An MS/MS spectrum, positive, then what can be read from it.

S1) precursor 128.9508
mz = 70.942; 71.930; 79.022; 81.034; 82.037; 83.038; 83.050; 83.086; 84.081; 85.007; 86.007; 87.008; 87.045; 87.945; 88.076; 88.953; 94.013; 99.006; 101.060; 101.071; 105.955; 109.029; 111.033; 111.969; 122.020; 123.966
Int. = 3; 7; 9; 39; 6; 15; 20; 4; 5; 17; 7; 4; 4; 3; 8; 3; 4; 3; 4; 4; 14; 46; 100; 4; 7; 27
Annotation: Formula: undetermined. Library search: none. It comes off at 952 s.

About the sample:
Organism listed for the study: Streptomyces
Instrument: Q Exactive
Sample metadata: extract: methanol
Title: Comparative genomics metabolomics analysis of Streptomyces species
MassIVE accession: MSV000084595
